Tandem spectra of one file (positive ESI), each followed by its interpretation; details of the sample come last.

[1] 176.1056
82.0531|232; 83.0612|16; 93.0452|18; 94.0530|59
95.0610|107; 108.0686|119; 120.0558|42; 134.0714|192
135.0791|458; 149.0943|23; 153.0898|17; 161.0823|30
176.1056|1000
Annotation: By mass alone: 161.0823 C8H9N4+, 134.0714 C7H8N3+, 120.0558 C6H6N3+. Formula: undetermined. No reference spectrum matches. Eluted at 0.0 min.

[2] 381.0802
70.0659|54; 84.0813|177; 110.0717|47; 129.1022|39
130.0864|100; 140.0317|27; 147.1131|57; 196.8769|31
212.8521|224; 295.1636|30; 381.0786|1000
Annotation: By mass alone: 147.1131 C6H15N2O2+, 130.0864 C6H12NO2+, 129.1022 C6H13N2O+, 110.0717 C5H8N3+, 84.0813 C5H10N+, 70.0659 C4H8N+. Formula: undetermined. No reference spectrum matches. Eluted at 0.3 min.

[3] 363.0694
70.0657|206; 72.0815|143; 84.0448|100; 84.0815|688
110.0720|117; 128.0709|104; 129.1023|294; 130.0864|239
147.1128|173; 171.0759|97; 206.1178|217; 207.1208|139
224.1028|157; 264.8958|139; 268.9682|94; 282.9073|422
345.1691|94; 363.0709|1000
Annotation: By mass alone: 147.1128 C6H15N2O2+, 130.0864 C6H12NO2+, 129.1023 C6H13N2O+, 128.0709 C6H10NO2+, 84.0815 C5H10N+, 84.0448 C4H6NO+, 72.0815 C4H10N+, 70.0657 C4H8N+. Formula: undetermined. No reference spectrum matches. Eluted at 0.3 min.

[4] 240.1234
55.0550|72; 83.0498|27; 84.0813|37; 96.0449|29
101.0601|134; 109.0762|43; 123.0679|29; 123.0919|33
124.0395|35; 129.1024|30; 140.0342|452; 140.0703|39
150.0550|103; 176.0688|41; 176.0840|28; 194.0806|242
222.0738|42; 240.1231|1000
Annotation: By mass alone: 140.0342 C6H6NO3+, 129.1024 C6H13N2O+, 124.0395 C6H6NO2+, 123.0919 C7H11N2+, 109.0762 C6H9N2+, 101.0601 C5H9O2+, 96.0449 C5H6NO+, 84.0813 C5H10N+, 83.0498 C5H7O+, 55.0550 C4H7+. Formula: undetermined. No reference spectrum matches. Eluted at 0.3 min.

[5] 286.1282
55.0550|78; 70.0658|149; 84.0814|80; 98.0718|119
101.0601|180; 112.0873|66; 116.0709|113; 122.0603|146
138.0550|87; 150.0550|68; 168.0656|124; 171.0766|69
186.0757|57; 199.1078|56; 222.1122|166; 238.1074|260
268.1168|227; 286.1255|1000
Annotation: Precursor loses CH2O2 + H2O to 222.1122. By mass alone: 138.0550 C7H8NO2+, 122.0603 C7H8NO+, 116.0709 C5H10NO2+, 112.0873 C5H10N3+, 101.0601 C5H9O2+, 84.0814 C5H10N+, 70.0658 C4H8N+. Formula: undetermined. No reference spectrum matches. Eluted at 0.4 min.

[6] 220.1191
71.0499|26 = C4H7O+; 72.0814|22 = C4H10N+; 74.0607|71 = C3H8NO+; 75.0640|27
84.0813|45 = C5H10N+; 101.0602|36; 120.0657|21; 125.0235|101
136.0620|21 = C5H6N5+ (loss of C5H8O); 138.0915|27 = C8H12NO+ (loss of C2H2N4); 144.1021|23; 148.0618|152 = C6H6N5+ (loss of C4H8O)
156.1018|29; 160.0617|37 = C7H6N5+ (loss of C3H8O); 174.0924|19; 174.1125|60
202.1086|64 = C10H12N5+ (loss of H2O); 220.1186|1000 = C10H14N5O+ precursor
Annotation: Likely Zeatin, CC(=CCNc1nc[nH]c2ncnc1-2)CO or a close isomer (C10H13N5O, [M+H]+). Eluted at 0.4 min.
Possible structures for C10H13N5O [M+H]+ (probability): Zeatin, CC(=CCNc1nc[nH]c2ncnc1-2)CO: 50%; [1-(7H-purin-6-yl)pyrrolidin-2-yl]methanol, OCC1CCCN1c1ncnc2nc[nH]c12: 22%; 1-(7H-purin-6-yl)piperidin-4-ol, OC1CCN(c2ncnc3nc[nH]c23)CC1: 6%; other: 22%

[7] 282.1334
55.0550|126 = C4H7+; 59.0499|23 = C3H7O+; 70.0658|17 = C4H8N+; 83.0497|58 = C5H7O+
84.0814|31 = C5H10N+; 85.0291|9; 87.0447|10; 101.0602|197 = C5H9O2+
120.0810|11; 136.0759|18 = C8H10NO+; 150.0772|16 = C5H12NO4+; 152.0707|19 = C8H10NO2+
164.0706|114 = C9H10NO2+; 182.0812|387 = C9H12NO3+; 218.0815|12; 236.0916|9
264.1240|12; 282.1331|1000 = C14H20NO5+ precursor
Annotation: Ion formula probably C14H20NO5+. Eluted at 0.4 min.

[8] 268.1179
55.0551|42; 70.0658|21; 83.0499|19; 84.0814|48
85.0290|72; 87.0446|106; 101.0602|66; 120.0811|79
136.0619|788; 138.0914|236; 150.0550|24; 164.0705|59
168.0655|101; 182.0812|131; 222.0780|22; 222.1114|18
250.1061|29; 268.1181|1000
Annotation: Ion formula probably C13H18NO5+. The call may need more than this one scan. Eluted at 0.4 min.

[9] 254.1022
55.0550|41 = C4H7+; 70.0658|42 = C4H8N+; 84.0813|78 = C5H10N+; 101.0602|68 = C5H9O2+
114.0666|52; 118.0654|42 = C8H8N+; 140.0820|87; 154.0499|79 = C7H8NO3+
154.0863|44 = C8H12NO2+; 159.0759|41; 162.0546|49 = C9H8NO2+ (loss of C3H8O3); 168.0654|47 = C8H10NO3+ (loss of C4H6O2)
190.0992|76; 195.1127|101; 208.0603|164 = C10H10NO4+ (loss of C2H6O); 208.0941|64
236.0925|128 = C12H14NO4+ (loss of H2O); 254.1026|1000 = C12H16NO5+ precursor
Annotation: Ion formula probably C12H16NO5+. Eluted at 0.4 min.
Possible structures for C12H15NO5 [M+H]+ (probability): O=C(CCCCO)Nc1ccc(O)c(C(=O)O)c1 (in silico): 14%; other: 86%

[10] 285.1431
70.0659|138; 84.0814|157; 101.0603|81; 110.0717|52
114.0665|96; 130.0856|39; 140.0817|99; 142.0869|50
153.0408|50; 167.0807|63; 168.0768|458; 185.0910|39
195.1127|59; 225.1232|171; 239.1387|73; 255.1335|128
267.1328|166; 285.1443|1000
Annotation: Precursor loses H2O to 267.1328, CH2O to 255.1335, CH2O2 to 239.1387, C2H4O2 to 225.1232. By mass alone: 142.0869 C7H12NO2+, 140.0817 C6H10N3O+, 114.0665 C4H8N3O+, 110.0717 C5H8N3+, 101.0603 C5H9O2+, 84.0814 C5H10N+, 70.0659 C4H8N+. Formula: undetermined. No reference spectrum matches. Eluted at 0.4 min.

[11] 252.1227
55.0550|60 = C4H7+; 70.0658|40 = C4H8N+; 72.0814|21 = C4H10N+; 83.0497|27 = C5H7O+
84.0813|69 = C5H10N+; 86.0971|34 = C5H12N+; 87.0446|129 = C4H7O2+; 101.0602|90 = C5H9O2+
110.0717|24; 117.0546|28 = C5H9O3+; 129.1022|22; 134.0601|24 = C8H8NO+
136.0618|216; 152.0706|213 = C8H10NO2+; 166.0862|160 = C9H12NO2+ (loss of C4H6O2); 234.0739|34
234.1128|26 = C13H16NO3+ (loss of H2O); 252.1230|1000 = C13H18NO4+ precursor
Annotation: The ion is C13H18NO4+. Eluted at 0.4 min.

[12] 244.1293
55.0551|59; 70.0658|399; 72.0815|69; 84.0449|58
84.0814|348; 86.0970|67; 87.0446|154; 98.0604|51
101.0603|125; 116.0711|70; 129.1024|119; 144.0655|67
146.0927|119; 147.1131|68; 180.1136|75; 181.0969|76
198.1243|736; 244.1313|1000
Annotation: Precursor loses CH2O2 to 198.1243, CH2O2 + H2O to 180.1136. Formula candidates: C10H18N3O4+ (score 0.89, explains 93%). Top candidate: [M+H]+ of C10H17N3O4. Assuming C10H18N3O4+: peaks explained: 198.1243 C9H16N3O2+, 181.0969 C9H13N2O2+, 180.1136 C9H14N3O+, 147.1131 C6H15N2O2+, 146.0927 C5H12N3O2+, 144.0655 C6H10NO3+, 129.1024 C6H13N2O+, 116.0711 C5H10NO2+, 101.0603 C5H9O2+, 98.0604 C5H8NO+, 87.0446 C4H7O2+, 86.0970 C5H12N+, 84.0814 C5H10N+, 84.0449 C4H6NO+, 72.0815 C4H10N+, 70.0658 C4H8N+, 55.0551 C4H7+. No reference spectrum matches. Eluted at 0.4 min.

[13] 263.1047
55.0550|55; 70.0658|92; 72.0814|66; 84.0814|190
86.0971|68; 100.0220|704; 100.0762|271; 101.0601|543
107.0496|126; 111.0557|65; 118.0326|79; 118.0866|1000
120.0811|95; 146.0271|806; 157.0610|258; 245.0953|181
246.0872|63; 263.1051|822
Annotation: Precursor loses H2O to 245.0953. Formula candidates: C10H19N2O4S+ (score 0.63, explains 92%). Top candidate: [M+H]+ of C10H18N2O4S. Assuming C10H19N2O4S+: main product ions: 245.0953 C10H17N2O3S+, 157.0610 C6H9N2O3+, 146.0271 C5H8NO2S+, 120.0811 C8H10N+, 118.0866 C5H12NO2+, 118.0326 C4H8NOS+, 111.0557 C5H7N2O+, 107.0496 C7H7O+, 101.0601 C5H9O2+, 100.0762 C5H10NO+, 100.0220 C4H6NS+, 86.0971 C5H12N+, 84.0814 C5H10N+, 72.0814 C4H10N+, 70.0658 C4H8N+, 55.0550 C4H7+. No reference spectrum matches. Eluted at 0.4 min.

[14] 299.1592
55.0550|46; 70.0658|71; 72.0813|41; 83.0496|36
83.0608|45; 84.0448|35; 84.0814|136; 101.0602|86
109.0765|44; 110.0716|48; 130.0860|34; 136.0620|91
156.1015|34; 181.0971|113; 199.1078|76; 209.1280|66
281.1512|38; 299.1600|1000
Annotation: By mass alone: 136.0620 C5H6N5+, 110.0716 C5H8N3+, 109.0765 C6H9N2+, 101.0602 C5H9O2+, 84.0814 C5H10N+, 84.0448 C4H6NO+, 83.0608 C4H7N2+, 83.0496 C5H7O+, 72.0813 C4H10N+, 70.0658 C4H8N+, 55.0550 C4H7+. Formula: undetermined. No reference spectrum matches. Eluted at 0.5 min.

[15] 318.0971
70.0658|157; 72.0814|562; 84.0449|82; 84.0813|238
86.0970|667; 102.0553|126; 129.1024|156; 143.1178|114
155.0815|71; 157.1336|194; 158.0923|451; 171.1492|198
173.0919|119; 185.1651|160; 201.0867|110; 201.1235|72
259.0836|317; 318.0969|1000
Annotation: By mass alone: 173.0919 C7H13N2O3+, 158.0923 C6H12N3O2+, 157.1336 C8H17N2O+, 155.0815 C7H11N2O2+, 129.1024 C6H13N2O+, 102.0553 C4H8NO2+, 86.0970 C5H12N+, 84.0813 C5H10N+, 84.0449 C4H6NO+, 72.0814 C4H10N+, 70.0658 C4H8N+. Formula: undetermined. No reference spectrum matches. Eluted at 0.5 min.

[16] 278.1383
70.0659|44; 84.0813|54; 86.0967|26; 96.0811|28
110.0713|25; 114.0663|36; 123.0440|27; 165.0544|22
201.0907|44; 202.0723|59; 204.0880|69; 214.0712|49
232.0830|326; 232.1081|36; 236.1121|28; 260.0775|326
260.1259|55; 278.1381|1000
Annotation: Ion formula probably C15H20NO4+. Another ion of the same compound would help confirm this. Eluted at 0.5 min.

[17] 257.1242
70.0658|210 = C4H8N+; 84.0451|57 = C4H6NO+; 84.0813|294 = C5H10N+; 86.0970|104 = C5H12N+
110.0720|67 = C5H8N3+; 112.0764|58 = C6H10NO+; 114.1286|72 = C7H16N+; 139.0862|86 = C7H11N2O+
140.0824|98 = C6H10N3O+; 154.0871|56 = C8H12NO2+; 168.0773|62 = C7H10N3O2+ (loss of C3H7NO2); 197.1053|127
209.1295|55; 211.1220|122; 221.0940|58; 239.1045|117
239.1410|95; 257.1238|1000 = C10H17N4O4+ precursor
Annotation: Ion formula probably C10H17N4O4+. The call may need more than this one scan. Eluted at 0.5 min.
Possible structures for C10H16N4O4 [M+H]+ (probability): Thr-His, CC(O)C(N)C(=O)NC(Cc1cnc[nH]1)C(=O)O: 12%; other: 88%

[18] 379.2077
69.0341|31 = C4H5O+; 70.0659|53 = C4H8N+; 81.0341|33 = C5H5O+; 84.0813|85 = C5H10N+
99.0445|109 = C5H7O2+; 100.0761|324 = C5H10NO+; 101.0602|126 = C5H9O2+; 116.0706|31 = C5H10NO2+
117.0549|211 = C5H9O3+; 118.0865|629 = C5H12NO2+; 126.0915|51 = C7H12NO+; 144.1019|88 = C7H14NO2+
180.1018|40 = C10H14NO2+; 198.1123|42 = C10H16NO3+; 216.1231|250 = C10H18NO4+; 234.1336|605 = C10H20NO5+
244.1183|212 = C11H18NO5+; 379.2075|1000 = C16H31N2O8+ precursor
Annotation: C16H31N2O8+; most likely C16H30N2O8 as [M+H]+. No structure assigned. Eluted at 0.5 min.

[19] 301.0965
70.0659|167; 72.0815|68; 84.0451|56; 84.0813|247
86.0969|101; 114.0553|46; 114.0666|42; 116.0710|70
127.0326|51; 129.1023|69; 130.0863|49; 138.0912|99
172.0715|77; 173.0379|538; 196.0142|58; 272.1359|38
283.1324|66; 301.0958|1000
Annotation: By mass alone: 172.0715 C6H10N3O3+, 130.0863 C6H12NO2+, 129.1023 C6H13N2O+, 116.0710 C5H10NO2+, 114.0666 C4H8N3O+, 114.0553 C5H8NO2+, 86.0969 C5H12N+, 84.0813 C5H10N+, 84.0451 C4H6NO+, 72.0815 C4H10N+, 70.0659 C4H8N+. Formula candidates: C11H17N4O4S+ (score 0.30, explains 85%). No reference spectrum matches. Eluted at 0.5 min.

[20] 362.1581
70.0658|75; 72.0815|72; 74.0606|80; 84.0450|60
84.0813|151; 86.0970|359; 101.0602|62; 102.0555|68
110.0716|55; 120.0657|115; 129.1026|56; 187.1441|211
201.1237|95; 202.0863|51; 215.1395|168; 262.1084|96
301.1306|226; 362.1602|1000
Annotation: By mass alone: 129.1026 C6H13N2O+, 120.0657 C4H10NO3+, 110.0716 C5H8N3+, 102.0555 C4H8NO2+, 101.0602 C5H9O2+, 86.0970 C5H12N+, 84.0813 C5H10N+, 84.0450 C4H6NO+, 74.0606 C3H8NO+, 72.0815 C4H10N+, 70.0658 C4H8N+. Formula: undetermined. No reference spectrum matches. Eluted at 0.5 min.

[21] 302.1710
60.0452|149 = C2H6NO+; 70.0658|1000 = C4H8N+; 72.0815|381 = C4H10N+; 84.0449|94 = C4H6NO+
84.0814|377 = C5H10N+; 86.0970|366 = C5H12N+; 116.0708|111 = C5H10NO2+; 129.1020|112 = C6H13N2O+
130.0499|79 = C5H8NO3+; 130.0864|83 = C6H12NO2+; 157.0972|510 = C7H13N2O2+; 158.0923|246 = C6H12N3O2+
185.0921|365 = C8H13N2O3+; 215.1390|643 = C10H19N2O3+ (loss of C3H5NO2); 221.1416|75; 256.1294|94 = C11H18N3O4+ (loss of C2H6O)
274.1214|71; 302.1709|186 = C13H24N3O5+ precursor
Annotation: [M+H]+ of C13H23N3O5; a weak lead is Ser-Pro-Val, CC(C)C(NC(=O)C1CCCN1C(=O)C(N)CO)C(=O)O or something close to it. Eluted at 0.5 min.
Possible structures for C13H23N3O5 [M+H]+ (probability): Ser-Pro-Val, CC(C)C(NC(=O)C1CCCN1C(=O)C(N)CO)C(=O)O: 69%; other: 31%

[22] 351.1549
70.0658|165 = C4H8N+; 72.0815|67 = C4H10N+; 81.0342|32 = C5H5O+; 84.0448|75 = C4H6NO+
84.0814|214 = C5H10N+; 86.0967|95 = C5H12N+; 102.0554|35 = C4H8NO2+; 109.0760|38 = C6H9N2+
110.0714|54; 111.0442|36 = C6H7O2+; 120.0807|135 = C8H10N+; 129.1022|88 = C6H13N2O+
130.0858|65 = C6H12NO2+; 142.0860|33 = C7H12NO2+; 222.1120|31 = C12H16NO3+; 251.1014|36
333.1444|434 = C17H21N2O5+ (loss of H2O); 351.1548|1000 = C17H23N2O6+ precursor
Annotation: Ion formula probably C17H23N2O6+. The call may need more than this one scan. Eluted at 0.5 min.

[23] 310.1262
70.0658|296 = C4H8N+; 84.0449|129 = C4H6NO+; 84.0814|397 = C5H10N+; 86.0969|170 = C5H12N+
87.0446|124 = C4H7O2+; 110.0966|221 = C7H12N+; 120.0809|167 = C8H10N+; 129.1025|96
132.0808|95 = C9H10N+; 136.0757|143 = C8H10NO+; 146.0923|126; 166.0862|149 = C9H12NO2+
167.1180|114; 195.1129|104; 224.0911|158; 264.1237|137 = C14H18NO4+ (loss of CH2O2)
292.1182|312 = C15H18NO5+ (loss of H2O); 310.1299|1000 = C15H20NO6+ precursor
Annotation: Ion formula probably C15H20NO6+. Eluted at 0.5 min.

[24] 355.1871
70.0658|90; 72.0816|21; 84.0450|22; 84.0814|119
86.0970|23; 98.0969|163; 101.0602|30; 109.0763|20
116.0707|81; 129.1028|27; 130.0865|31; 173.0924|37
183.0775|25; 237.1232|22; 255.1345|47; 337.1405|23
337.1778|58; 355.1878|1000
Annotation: Precursor loses H2O to 337.1778. Formula candidates: C17H27N2O6+ (score 0.66, explains 89%); C18H23N6O2+ (score 0.23, explains 82%). Top candidate: [M+H]+ of C17H26N2O6. Assuming C17H27N2O6+: peaks explained: 337.1778 C17H25N2O5+, 255.1345 C12H19N2O4+, 237.1232 C12H17N2O3+, 183.0775 C8H11N2O3+, 173.0924 C7H13N2O3+, 130.0865 C6H12NO2+, 129.1028 C6H13N2O+, 116.0707 C5H10NO2+, 109.0763 C6H9N2+, 101.0602 C5H9O2+, 98.0969 C6H12N+, 86.0970 C5H12N+, 84.0814 C5H10N+, 84.0450 C4H6NO+, 72.0816 C4H10N+, 70.0658 C4H8N+. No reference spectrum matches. Eluted at 0.5 min.

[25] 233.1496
56.0503|90 = C3H6N+; 58.0659|34; 70.0659|13; 72.0814|20
74.0607|1000 = C3H8NO+; 84.0449|28; 84.0814|22; 86.0970|296 = C5H12N+
101.0714|57 = C4H9N2O+; 132.1020|332 = C6H14NO2+; 142.1227|25; 143.1183|16
169.1332|26; 187.0883|13; 187.1441|280 = C9H19N2O2+ (loss of CH2O2); 215.1389|59 = C10H19N2O3+ (loss of H2O)
233.1501|123 = C10H21N2O4+ precursor
Annotation: C10H21N2O4+; most likely C10H20N2O4 as [M+H]+. No structure assigned. Eluted at 0.5 min.
Possible structures for C10H20N2O4 [M+H]+ (probability): Threonylleucine, CC(C)CC(NC(=O)C(N)C(C)O)C(=O)O: 30%; Thr-Ile, CCC(C)C(NC(=O)C(N)C(C)O)C(=O)O: 10%; other: 60%

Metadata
Species: Homo sapiens
Mass spectrometer: Q Exactive
Sample: extract: methanol-water (1:1); material: feces; treatment: anti-inflammatory diet; time: visit T2; clinical group: rheumatoid arthritis; method: C18 reverse phase, ESI positive, Q Exactive
Data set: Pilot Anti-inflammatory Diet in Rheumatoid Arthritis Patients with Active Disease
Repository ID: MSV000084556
